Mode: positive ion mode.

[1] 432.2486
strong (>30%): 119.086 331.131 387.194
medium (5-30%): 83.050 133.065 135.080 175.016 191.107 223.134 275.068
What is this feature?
Low-mass fragments fit 119.086 C9H11+, 83.050 C5H7O+. Formula: undetermined. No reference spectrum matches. RT = 299 s

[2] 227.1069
strong (>30%): 184.100 227.107 [precursor]
medium (5-30%): 90.977 91.054 [C7H7+ (C8H8O2 lost)] 117.070 [C9H9+ (C6H6O2 lost)] 121.065 [C8H9O+ (C7H6O lost)] 135.044 [C8H7O2+ (C7H8 lost)] 143.086 [C11H11+ (C4H4O2 lost)] 149.060 [C9H9O2+ (C6H6 lost)] 167.086 [C13H11+ (C2H4O2 lost)]
What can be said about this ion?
The ion is C15H15O2+. Estimated probability 1.00. RT = 304 s

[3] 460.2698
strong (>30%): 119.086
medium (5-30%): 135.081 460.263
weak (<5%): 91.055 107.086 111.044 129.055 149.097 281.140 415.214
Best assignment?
Formula candidates: C26H38NO6+ (score 0.85, explains 85%). Under C26H38NO6+: assigned ions: 415.214 C24H31O6+, 135.081 C9H11O+, 119.086 C9H11+, 107.086 C8H11+. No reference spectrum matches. RT = 313 s

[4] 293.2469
strong (>30%): 81.070 [C6H9+] 95.086 [C7H11+ (C12H22O2 lost)] 109.101 [C8H13+ (C11H20O2 lost)]
medium (5-30%): 93.070 [C7H9+] 121.102 [C9H13+ (C10H20O2 lost)] 123.117 [C9H15+ (C10H18O2 lost)] 135.117 [C10H15+ (C9H18O2 lost)] 137.133 [C10H17+ (C9H16O2 lost)] 173.133 293.248 [precursor]
What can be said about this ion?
Tentatively the lipid FA 18:3 methyl ester (C19H32O2, [M+H]+). Estimated probability 0.53. RT = 315 s

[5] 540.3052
strong (>30%): 104.107 [C5H14NO+] 481.233 [C23H39NaO7P+ (C3H9N lost)]
medium (5-30%): 86.097 [C5H12N+] 146.982 [C2H5NaO4P+] 540.307 [precursor]
weak (<5%): 81.070 95.086 335.260
Which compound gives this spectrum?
Likely formula C26H48NO7P ([M+Na]+, ion C26H48NNaO7P+). Estimated probability 0.98. RT = 319 s

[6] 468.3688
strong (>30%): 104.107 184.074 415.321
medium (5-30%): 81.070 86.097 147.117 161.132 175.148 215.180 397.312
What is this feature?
Low-mass fragments fit 161.132 C12H17+, 147.117 C11H15+, 104.107 C5H14NO+, 86.097 C5H12N+, 81.070 C6H9+. Formula: undetermined. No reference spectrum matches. RT = 320 s

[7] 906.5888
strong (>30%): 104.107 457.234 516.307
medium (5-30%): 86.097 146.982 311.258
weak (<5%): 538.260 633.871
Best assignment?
Low-mass fragments fit 104.107 C5H14NO+, 86.097 C5H12N+. Formula: undetermined. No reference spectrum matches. RT = 320 s

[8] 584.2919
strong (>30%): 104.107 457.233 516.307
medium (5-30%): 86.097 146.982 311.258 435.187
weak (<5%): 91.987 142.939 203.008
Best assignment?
Low-mass fragments fit 104.107 C5H14NO+, 86.097 C5H12N+. Formula: undetermined. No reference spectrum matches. RT = 323 s

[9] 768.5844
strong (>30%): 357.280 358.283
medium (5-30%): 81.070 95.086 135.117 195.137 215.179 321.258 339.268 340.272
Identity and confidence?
Best ion formula, uncertain: C48H79O7+. The selected precursor is its M+1 isotope peak. Estimated probability 0.52. RT = 329 s

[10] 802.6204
strong (>30%): 357.279 [C24H37O2+]
medium (5-30%): 339.269 [C24H35O+] 375.289 [C24H39O3+] 410.325 413.267
weak (<5%): 215.180 [C16H23+] 221.154 243.210 321.258 356.268
What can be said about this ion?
Best ion formula, uncertain: C48H84NO8+. Another ion of the same compound would help confirm this. Estimated probability 0.83. RT = 332 s

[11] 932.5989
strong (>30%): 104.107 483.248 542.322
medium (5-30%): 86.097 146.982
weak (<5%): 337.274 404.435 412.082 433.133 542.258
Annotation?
Low-mass fragments fit 104.107 C5H14NO+, 86.097 C5H12N+. Formula: undetermined. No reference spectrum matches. RT = 338 s

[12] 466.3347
strong (>30%): 75.027 [C3H7S+] 430.314 [C27H44NOS+ (2 H2O lost)]
medium (5-30%): 92.053 [C3H10NS+] 142.939 161.133 [C12H17+] 174.095 [C8H16NOS+] 215.180 [C16H23+] 321.260 [C21H37S+ (C6H11NO3 lost)] 339.268 [C24H35O+ (C3H13NO2S lost)] 448.324 [C27H46NO2S+ (H2O lost)]
What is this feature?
Tentatively CSCCNC(=O)CCC(C)C1CCC2C3CCC4CC(O)CCC4(C)C3CC(O)C12C or a related isomer (C27H47NO3S, [M+H]+). Class: Steroids and steroid derivatives. Estimated probability 0.52. RT = 343 s.
Possible structures for C27H47NO3S [M+H]+ (probability): CSCCNC(=O)CCC(C)C1CCC2C3CCC4CC(O)CCC4(C)C3CC(O)C12C, p=0.43; CSCCNC(=O)CCC(C)C1CCC2C3C(O)CC4CC(O)CCC4(C)C3CCC12C, p=0.19; none of these, p=0.38

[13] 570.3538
strong (>30%): 104.107 [C5H14NO+] 184.074 [C5H15NO4P+]
medium (5-30%): 86.097 [C5H12N+] 125.000 [C2H6O4P+] 421.230 511.270 570.355 [precursor]
weak (<5%): 146.983 264.112 552.339
Best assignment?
Probably LPC 22:5, C30H52NO7P, as [M+H]+. Estimated probability 0.89. RT = 354 s

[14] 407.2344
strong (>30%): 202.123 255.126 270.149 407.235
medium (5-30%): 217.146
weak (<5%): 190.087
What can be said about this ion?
Formula candidates: C25H31N2O3+ (score 0.40, explains 74%). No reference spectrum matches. RT = 366 s

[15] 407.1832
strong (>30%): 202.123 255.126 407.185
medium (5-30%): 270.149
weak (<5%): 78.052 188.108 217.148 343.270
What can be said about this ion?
Formula: undetermined. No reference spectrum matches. RT = 367 s

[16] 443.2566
strong (>30%): 149.097 [C10H13O+] 165.091 [C10H13O2+] 443.258 [precursor]
medium (5-30%): 81.070 [C6H9+] 90.977 95.086 [C7H11+] 123.117 [C9H15+] 205.122 [C13H17O2+] 394.129 434.301
What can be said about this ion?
[M+K]+ of C25H40O4; probably methyl (3alpha)-3-hydroxy-12-oxocholan-24-oate, COC(=O)CCC(C)C1CCC2C3CCC4CC(O)CCC4(C)C3CC(=O)C12C or a near isomer. Another ion of the same compound would help confirm this. Estimated probability 0.87. RT = 380 s

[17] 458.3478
strong (>30%): 89.060 121.065 [C8H9O+] 133.086 165.091 [C10H13O2+] 315.181 [C16H27O6+ (C9H21N lost)]
medium (5-30%): 85.101 [C6H13+] 209.117 [C12H17O3+] 247.206 [C17H27O+] 291.232 441.322 [C25H45O6+ (NH3 lost)]
Annotation?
Tentatively CCCCCCCCCc1ccc(OCCOCCOCCOCCOCCO)cc1 or a related isomer (C25H44O6, [M+NH4]+). Estimated probability 0.51. RT = 405 s.
Possible structures for C25H44O6 [M+NH4]+ (probability): CCCCCCC(C)(C)c1ccc(OCCOCCOCCOCCOCCO)cc1, p=0.28; CCCCCCCCCc1ccc(OCCOCCOCCOCCOCCO)cc1, p=0.14; none of these, p=0.58

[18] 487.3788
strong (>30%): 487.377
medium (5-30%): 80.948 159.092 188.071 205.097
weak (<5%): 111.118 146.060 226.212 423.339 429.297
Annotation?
Low-mass fragments fit 159.092 C10H11N2+, 111.118 C8H15+. Formula: undetermined. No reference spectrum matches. RT = 409 s

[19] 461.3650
strong (>30%): 165.091 [C10H13O2+]
medium (5-30%): 81.070 [C6H9+] 95.086 [C7H11+] 109.101 [C8H13+] 123.117 [C9H15+] 149.096 [C10H13O+] 163.112 [C11H15O+] 191.107 [C12H15O2+] 205.123 [C13H17O2+] 443.354 [C29H47O3+ (H2O lost)]
Identity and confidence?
Tentatively 13'-carboxy-alpha-tocopherol, Cc1c(C)c2c(c(C)c1O)CCC(C)(CCCC(C)CCCC(C)CCCC(C)C(=O)O)O2 or a related isomer (C29H48O4, [M+H]+). Estimated probability 0.56. RT = 422 s.
Possible structures for C29H48O4 [M+H]+ (probability): 13'-carboxy-alpha-tocopherol, Cc1c(C)c2c(c(C)c1O)CCC(C)(CCCC(C)CCCC(C)CCCC(C)C(=O)O)O2, p=0.56; none of these, p=0.44

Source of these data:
Organism or sample type: Mus musculus
MS platform: Q Exactive
Material: feces
Title: IHCair BSH mouse fecal QE
Tags: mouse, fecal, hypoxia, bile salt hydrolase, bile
